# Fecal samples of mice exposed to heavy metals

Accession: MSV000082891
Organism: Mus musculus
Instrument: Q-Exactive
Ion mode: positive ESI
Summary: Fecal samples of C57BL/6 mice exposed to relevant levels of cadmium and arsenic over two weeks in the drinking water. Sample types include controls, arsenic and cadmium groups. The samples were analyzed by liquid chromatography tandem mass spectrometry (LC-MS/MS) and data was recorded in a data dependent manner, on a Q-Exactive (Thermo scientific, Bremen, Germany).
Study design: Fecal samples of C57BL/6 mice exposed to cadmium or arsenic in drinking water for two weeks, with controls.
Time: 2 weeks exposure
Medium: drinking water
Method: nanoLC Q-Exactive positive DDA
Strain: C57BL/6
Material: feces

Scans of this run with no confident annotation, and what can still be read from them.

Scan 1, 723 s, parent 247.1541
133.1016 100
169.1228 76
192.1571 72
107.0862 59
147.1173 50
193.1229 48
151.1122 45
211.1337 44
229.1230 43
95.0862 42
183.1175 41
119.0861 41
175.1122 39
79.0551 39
Precursor loses 2 H2O to 211.1337, 3 H2O to 193.1229. Fragments with one fitting formula: 107.0862 C8H11+, 95.0862 C7H11+, 79.0551 C6H7+.

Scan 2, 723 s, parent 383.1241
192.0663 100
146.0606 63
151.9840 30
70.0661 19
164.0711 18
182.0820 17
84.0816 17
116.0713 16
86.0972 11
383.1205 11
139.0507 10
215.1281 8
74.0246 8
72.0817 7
Best ion formula, uncertain: C20H19N2O6+. A better scan would help confirm this.
Peak formulas, by exact mass: 192.0663 C10H10NO3+; 182.0820 C9H12NO3+; 164.0711 C9H10NO2+; 146.0606 C9H8NO+; 139.0507 C6H7N2O2+; 116.0713 C5H10NO2+; 84.0816 C5H10N+; 74.0246 C2H4NO2+; 72.0817 C4H10N+; 70.0661 C4H8N+

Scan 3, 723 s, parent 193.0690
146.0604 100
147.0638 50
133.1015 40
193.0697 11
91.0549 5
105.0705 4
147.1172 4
C10H10NO3+; most likely C10H9NO3 as [M+H]+. No structure assigned. What was isolated is the M+1 isotope of that ion.

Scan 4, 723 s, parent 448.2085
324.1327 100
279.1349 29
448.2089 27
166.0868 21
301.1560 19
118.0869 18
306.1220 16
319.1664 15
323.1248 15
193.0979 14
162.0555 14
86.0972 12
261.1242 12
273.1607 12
Precursor loses C5H7NO3 to 319.1664. Tentative formulas, best first: C22H30N3O7+ (score 0.84, explains 100%). Top candidate: [M+H]+ of C22H29N3O7. If C22H30N3O7+: fragment formulas: 323.1248 C15H19N2O6+, 319.1664 C17H23N2O4+, 301.1560 C17H21N2O3+, 279.1349 C14H19N2O4+, 273.1607 C16H21N2O2+, 261.1242 C14H17N2O3+, 193.0979 C10H13N2O2+, 166.0868 C9H12NO2+, 162.0555 C9H8NO2+, 118.0869 C5H12NO2+, 86.0972 C5H12N+.

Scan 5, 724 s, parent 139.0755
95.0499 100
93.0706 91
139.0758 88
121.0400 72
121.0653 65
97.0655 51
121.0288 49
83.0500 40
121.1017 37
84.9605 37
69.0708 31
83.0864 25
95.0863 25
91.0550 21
C8H11O2+; most likely C8H10O2 as [M+H]+. No structure assigned.
Chance of each structure for C8H10O2 [M+H]+: 2-Phenoxyethanol, OCCOc1ccccc1 0.12; 4-Hydroxyphenylethanol, OCCc1ccc(O)cc1 0.08; not listed 0.80
Peak formulas, by exact mass: 139.0758 C8H11O2+ (precursor); 121.0653 C8H9O+ (loss of H2O); 97.0655 C6H9O+ (loss of C2H2O); 95.0863 C7H11+ (loss of CO2); 95.0499 C6H7O+ (loss of C2H4O); 93.0706 C7H9+ (loss of CH2O2); 91.0550 C7H7+ (loss of CH4O2); 83.0864 C6H11+ (loss of C2O2); 83.0500 C5H7O+ (loss of C3H4O); 69.0708 C5H9+ (loss of C3H2O2)

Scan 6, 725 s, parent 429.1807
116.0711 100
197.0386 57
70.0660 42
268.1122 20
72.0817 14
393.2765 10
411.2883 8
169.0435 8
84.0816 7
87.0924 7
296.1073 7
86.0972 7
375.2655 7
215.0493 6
Best ion formula, uncertain: C18H29N4O6S+.
Peak formulas, by exact mass: 296.1073 C13H18N3O3S+; 268.1122 C12H18N3O2S+; 215.0493 C8H11N2O3S+; 197.0386 C8H9N2O2S+; 169.0435 C7H9N2OS+; 116.0711 C5H10NO2+; 87.0924 C4H11N2+; 86.0972 C5H12N+; 84.0816 C5H10N+; 72.0817 C4H10N+; 70.0660 C4H8N+

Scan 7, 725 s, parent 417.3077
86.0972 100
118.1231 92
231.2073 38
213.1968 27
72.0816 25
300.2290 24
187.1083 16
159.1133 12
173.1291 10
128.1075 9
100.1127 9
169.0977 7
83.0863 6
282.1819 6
C20H41N4O5+; most likely C20H40N4O5 as [M+H]+. No structure assigned. Likely class: Polypeptides.
Peak formulas, by exact mass: 300.2290 C15H30N3O3+; 231.2073 C12H27N2O2+; 213.1968 C12H25N2O+; 187.1083 C8H15N2O3+; 173.1291 C8H17N2O2+; 169.0977 C8H13N2O2+; 159.1133 C7H15N2O2+; 128.1075 C7H14NO+; 118.1231 C6H16NO+; 100.1127 C6H14N+; 86.0972 C5H12N+; 83.0863 C6H11+; 72.0816 C4H10N+

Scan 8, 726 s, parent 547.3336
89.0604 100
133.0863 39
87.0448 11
[M+H]+ of C24H50O13, probably dodecaethylene glycol, OCCOCCOCCOCCOCCOCCOCCOCCOCCOCCOCCOCCO. Likely class: Organooxygen compounds.
Chance of each structure for C24H50O13 [M+H]+: dodecaethylene glycol, OCCOCCOCCOCCOCCOCCOCCOCCOCCOCCOCCOCCO 0.84; not listed 0.16
Peak formulas, by exact mass: 133.0863 C6H13O3+ from *CCOCCOCCO; 89.0604 C4H9O2+ from *CCOCCO; 87.0448 C4H7O2+

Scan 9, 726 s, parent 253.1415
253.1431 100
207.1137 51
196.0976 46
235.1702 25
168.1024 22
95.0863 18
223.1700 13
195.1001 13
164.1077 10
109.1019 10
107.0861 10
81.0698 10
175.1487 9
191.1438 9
Best ion formula, uncertain: C12H22NaO4+. A better scan would help confirm this.

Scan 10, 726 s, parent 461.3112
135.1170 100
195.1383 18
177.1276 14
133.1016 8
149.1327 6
Best ion formula, uncertain: C24H45O8+.
Peak formulas, by exact mass: 195.1383 C12H19O2+; 177.1276 C12H17O+; 149.1327 C11H17+; 135.1170 C10H15+; 133.1016 C10H13+

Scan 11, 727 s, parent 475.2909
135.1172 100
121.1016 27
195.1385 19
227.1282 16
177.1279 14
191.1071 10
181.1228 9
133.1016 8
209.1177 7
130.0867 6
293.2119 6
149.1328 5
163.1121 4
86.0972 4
Fragments with one fitting formula: 149.1328 C11H17+, 135.1172 C10H15+, 133.1016 C10H13+, 130.0867 C6H12NO2+, 121.1016 C9H13+.

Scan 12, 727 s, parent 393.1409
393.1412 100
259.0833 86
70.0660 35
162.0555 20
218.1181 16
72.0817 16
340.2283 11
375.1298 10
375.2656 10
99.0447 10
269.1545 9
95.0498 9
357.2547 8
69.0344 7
[M+H]+ of C17H20N4O7; a weak lead is COc1cc2c(cc1C)nc1c(=O)[nH]c(=O)nc-1n2CC(O)C(O)C(O)CO or something close to it. Likely class: Pteridines and derivatives.
Peak formulas, by exact mass: 393.1412 C17H21N4O7+ (precursor); 269.1545 C16H19N3O+•; 218.1181 C13H16NO2+; 162.0555 C9H8NO2+; 99.0447 C5H7O2+; 95.0498 C6H7O+; 72.0817 C4H10N+; 70.0660 C4H8N+; 69.0344 C4H5O+

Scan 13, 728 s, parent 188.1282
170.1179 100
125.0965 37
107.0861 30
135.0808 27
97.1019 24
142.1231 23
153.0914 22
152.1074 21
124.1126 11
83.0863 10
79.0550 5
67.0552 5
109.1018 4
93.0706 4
Tentatively 9-amino-9-oxononanoic acid, NC(=O)CCCCCCCC(=O)O (C9H17NO3, [M+H]+). Likely class: Fatty Acyls.
Chance of each structure for C9H17NO3 [M+H]+: 9-amino-9-oxononanoic acid, NC(=O)CCCCCCCC(=O)O 0.53; 8-amino-7-oxononanoic acid, CC(N)C(=O)CCCCCC(=O)O 0.07; 8-amino-2-methyl-8-oxooctanoic acid, CC(CCCCCC(N)=O)C(=O)O 0.05; not listed 0.35
Peak formulas, by exact mass: 170.1179 C9H16NO2+ (loss of H2O); 153.0914 C9H13O2+ (loss of H2O + NH3); 152.1074 C9H14NO+ (loss of 2 H2O); 142.1231 C8H16NO+ (loss of CH2O2); 135.0808 C9H11O+ (loss of 2 H2O + NH3); 125.0965 C8H13O+ (loss of CH5NO2); 124.1126 C8H14N+ (loss of CH2O2 + H2O); 109.1018 C8H13+ (loss of CH5NO3); 107.0861 C8H11+ (loss of CH7NO3); 97.1019 C7H13+ (loss of C2H5NO3); 93.0706 C7H9+ (loss of C2H9NO3); 83.0863 C6H11+; 79.0550 C6H7+; 67.0552 C5H7+

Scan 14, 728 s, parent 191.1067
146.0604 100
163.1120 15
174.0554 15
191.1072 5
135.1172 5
Ion formula C12H15O2+; adduct and structure open. Much of the strong signal is not assigned to this ion.

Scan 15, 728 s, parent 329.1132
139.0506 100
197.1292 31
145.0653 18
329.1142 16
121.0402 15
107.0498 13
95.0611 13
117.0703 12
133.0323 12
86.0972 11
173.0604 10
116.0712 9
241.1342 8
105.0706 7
Fragments with one fitting formula: 139.0506 C6H7N2O2+, 117.0703 C9H9+, 116.0712 C5H10NO2+, 107.0498 C7H7O+, 105.0706 C8H9+, 95.0611 C5H7N2+, 86.0972 C5H12N+.

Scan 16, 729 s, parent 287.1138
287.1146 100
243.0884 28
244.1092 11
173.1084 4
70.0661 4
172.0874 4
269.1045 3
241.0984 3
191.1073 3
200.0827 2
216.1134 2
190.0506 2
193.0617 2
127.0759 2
[M+H]+ of C14H14N4O3; a weak lead is 10-(2-hydroxyethyl)-7,8-dimethylbenzo[g]pteridine-2,4-dione, Cc1cc2nc3c(=O)[nH]c(=O)nc-3n(CCO)c2cc1C or something close to it. Likely class: Pteridines and derivatives.
Chance of each structure for C14H14N4O3 [M+H]+: 10-(2-hydroxyethyl)-7,8-dimethylbenzo[g]pteridine-2,4-dione, Cc1cc2nc3c(=O)[nH]c(=O)nc-3n(CCO)c2cc1C 0.37; not listed 0.63
Peak formulas, by exact mass: 287.1146 C14H15N4O3+ (precursor); 269.1045 C14H13N4O2+ (loss of H2O); 244.1092 C13H14N3O2+ (loss of HNCO); 243.0884 C12H11N4O2+ (loss of C2H4O); 216.1134 C12H14N3O+ (loss of C2HNO2); 200.0827 C11H10N3O+ (loss of C3H5NO2); 193.0617 C9H9N2O3+ (loss of C5H6N2); 191.1073 C12H15O2+ (loss of C2N4O); 190.0506 C10H8NO3+ (loss of C4H7N3); 173.1084 C11H13N2+; 172.0874 C10H10N3+; 127.0759 C7H11O2+; 70.0661 C4H8N+

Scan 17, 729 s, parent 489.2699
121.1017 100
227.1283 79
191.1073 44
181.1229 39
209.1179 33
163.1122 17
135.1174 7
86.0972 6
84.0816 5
Best ion formula, uncertain: C24H41O10+.
Peak formulas, by exact mass: 227.1283 C12H19O4+; 209.1179 C12H17O3+; 191.1073 C12H15O2+; 181.1229 C11H17O2+; 163.1122 C11H15O+; 135.1174 C10H15+; 121.1017 C9H13+

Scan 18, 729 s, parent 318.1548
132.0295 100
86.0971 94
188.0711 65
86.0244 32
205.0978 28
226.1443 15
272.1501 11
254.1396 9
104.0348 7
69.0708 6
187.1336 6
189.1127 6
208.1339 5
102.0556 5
C14H24NO7+; most likely C14H23NO7 as [M+H]+. No structure assigned. Likely class: Carboxylic acids and derivatives.
Peak formulas, by exact mass: 272.1501 C13H22NO5+ (loss of CH2O2); 254.1396 C13H20NO4+ (loss of CH2O2 + H2O); 226.1443 C12H20NO3+ (loss of C2H4O4); 208.1339 C12H18NO2+; 189.1127 C9H17O4+; 188.0711 C11H10NO2+; 187.1336 C10H19O3+; 132.0295 C4H6NO4+; 104.0348 C3H6NO3+; 102.0556 C4H8NO2+; 86.0971 C5H12N+; 86.0244 C3H4NO2+; 69.0708 C5H9+

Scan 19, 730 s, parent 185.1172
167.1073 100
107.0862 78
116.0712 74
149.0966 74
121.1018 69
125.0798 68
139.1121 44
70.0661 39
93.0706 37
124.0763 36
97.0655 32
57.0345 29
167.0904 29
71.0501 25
Precursor loses H2O to 167.1073, 2 H2O to 149.0966, CH2O2 to 139.1121, CH2O2 + H2O to 121.1018. Fragments with one fitting formula: 124.0763 C7H10NO+, 121.1018 C9H13+, 116.0712 C5H10NO2+, 107.0862 C8H11+, 97.0655 C6H9O+, 93.0706 C7H9+, 71.0501 C4H7O+.

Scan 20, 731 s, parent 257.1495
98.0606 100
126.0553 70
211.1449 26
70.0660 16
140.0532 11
C12H21N2O4+; most likely C12H20N2O4 as [M+H]+. No structure assigned. Likely class: Carboxylic acids and derivatives.
Chance of each structure for C12H20N2O4 [M+H]+: CCC(C)C(NC(=O)CN1CCCC1=O)C(=O)O 0.16; CCC(C)C(NC(=O)C1CCCN1C=O)C(=O)O (in silico) 0.12; not listed 0.72
Peak formulas, by exact mass: 211.1449 C11H19N2O2+ (loss of CH2O2); 126.0553 C6H8NO2+; 98.0606 C5H8NO+; 70.0660 C4H8N+

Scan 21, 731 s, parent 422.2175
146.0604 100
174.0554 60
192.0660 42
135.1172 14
Tentative formulas, best first: C22H32NO7+ (score 0.75, explains 94%). If C22H32NO7+: peaks explained: 192.0660 C10H10NO3+, 174.0554 C10H8NO2+, 135.1172 C10H15+.

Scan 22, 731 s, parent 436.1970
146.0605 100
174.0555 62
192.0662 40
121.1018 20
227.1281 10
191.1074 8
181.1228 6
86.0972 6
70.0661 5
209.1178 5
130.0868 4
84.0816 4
Best ion formula, uncertain: C22H30NO8+.
Peak formulas, by exact mass: 227.1281 C12H19O4+; 209.1178 C12H17O3+; 192.0662 C10H10NO3+; 191.1074 C12H15O2+; 181.1228 C11H17O2+; 174.0555 C10H8NO2+; 146.0605 C9H8NO+; 130.0868 C6H12NO2+; 121.1018 C9H13+; 86.0972 C5H12N+; 84.0816 C5H10N+; 70.0661 C4H8N+

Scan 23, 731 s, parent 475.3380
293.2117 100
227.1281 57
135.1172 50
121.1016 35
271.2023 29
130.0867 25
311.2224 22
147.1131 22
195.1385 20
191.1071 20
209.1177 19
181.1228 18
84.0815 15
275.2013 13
Fragments with one fitting formula: 147.1131 C6H15N2O2+, 135.1172 C10H15+, 130.0867 C6H12NO2+, 121.1016 C9H13+, 84.0815 C5H10N+.

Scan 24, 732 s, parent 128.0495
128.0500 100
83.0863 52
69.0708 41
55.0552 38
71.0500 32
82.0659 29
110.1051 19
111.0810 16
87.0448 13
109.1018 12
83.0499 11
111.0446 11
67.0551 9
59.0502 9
Fragments with one fitting formula: 87.0448 C4H7O2+, 83.0499 C5H7O+, 71.0500 C4H7O+, 67.0551 C5H7+.

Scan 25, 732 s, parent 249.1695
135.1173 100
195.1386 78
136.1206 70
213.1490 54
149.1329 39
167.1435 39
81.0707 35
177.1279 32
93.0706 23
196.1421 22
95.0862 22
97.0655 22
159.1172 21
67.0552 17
C12H25O5+; most likely C12H24O5 as [M+H]+. No structure assigned.
Peak formulas, by exact mass: 213.1490 C12H21O3+ (loss of 2 H2O); 195.1386 C12H19O2+ (loss of 3 H2O); 177.1279 C12H17O+ (loss of H8O4); 167.1435 C11H19O+ (loss of CH6O4); 159.1172 C12H15+ (loss of H10O5); 149.1329 C11H17+; 135.1173 C10H15+; 97.0655 C6H9O+; 95.0862 C7H11+; 93.0706 C7H9+; 81.0707 C6H9+; 67.0552 C5H7+

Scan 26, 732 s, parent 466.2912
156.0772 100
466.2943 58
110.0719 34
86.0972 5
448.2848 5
C24H40N3O6+; most likely C24H39N3O6 as [M+H]+. No structure assigned. Likely class: Carboxylic acids and derivatives.
Peak formulas, by exact mass: 466.2943 C24H40N3O6+ (precursor); 448.2848 C24H38N3O5+ (loss of H2O); 156.0772 C6H10N3O2+; 110.0719 C5H8N3+; 86.0972 C5H12N+

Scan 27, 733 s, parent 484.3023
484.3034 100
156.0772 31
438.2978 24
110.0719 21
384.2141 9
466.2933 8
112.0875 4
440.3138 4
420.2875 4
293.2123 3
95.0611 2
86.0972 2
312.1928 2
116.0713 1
Best ion formula, uncertain: C24H42N3O7+. Another ion of the same compound would help confirm this.
Peak formulas, by exact mass: 484.3034 C24H42N3O7+ (precursor); 466.2933 C24H40N3O6+ (loss of H2O); 440.3138 C23H42N3O5+ (loss of CO2); 438.2978 C23H40N3O5+ (loss of CH2O2); 420.2875 C23H38N3O4+ (loss of CH2O2 + H2O); 384.2141 C18H30N3O6+; 312.1928 C15H26N3O4+; 293.2123 C18H29O3+; 156.0772 C6H10N3O2+; 116.0713 C5H10NO2+; 112.0875 C5H10N3+; 110.0719 C5H8N3+; 95.0611 C5H7N2+; 86.0972 C5H12N+

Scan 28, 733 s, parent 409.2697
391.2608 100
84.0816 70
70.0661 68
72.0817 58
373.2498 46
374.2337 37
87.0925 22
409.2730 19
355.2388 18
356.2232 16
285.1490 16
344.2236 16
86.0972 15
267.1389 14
Precursor loses H2O to 391.2608, H2O + NH3 to 374.2337, 2 H2O to 373.2498, 3 H2O to 355.2388. Tentative formulas, best first: C22H37N2O5+ (score 0.89, explains 89%). Top candidate: [M+H]+ of C22H36N2O5. If C22H37N2O5+: main product ions: 391.2608 C22H35N2O4+, 374.2337 C22H32NO4+, 373.2498 C22H33N2O3+, 356.2232 C22H30NO3+, 355.2388 C22H31N2O2+, 344.2236 C21H30NO3+, 87.0925 C4H11N2+, 86.0972 C5H12N+, 84.0816 C5H10N+, 72.0817 C4H10N+, 70.0661 C4H8N+.

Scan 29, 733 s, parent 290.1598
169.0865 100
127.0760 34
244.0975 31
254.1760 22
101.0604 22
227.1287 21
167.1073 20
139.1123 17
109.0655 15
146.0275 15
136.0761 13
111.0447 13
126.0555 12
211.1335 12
Best ion formula, uncertain: C13H24NO6+. The call may need more than this one scan.
Peak formulas, by exact mass: 227.1287 C12H19O4+ (loss of CH5NO2); 211.1335 C12H19O3+ (loss of CH5NO3); 169.0865 C9H13O3+; 167.1073 C10H15O2+; 139.1123 C9H15O+; 127.0760 C7H11O2+; 111.0447 C6H7O2+; 109.0655 C7H9O+; 101.0604 C5H9O2+
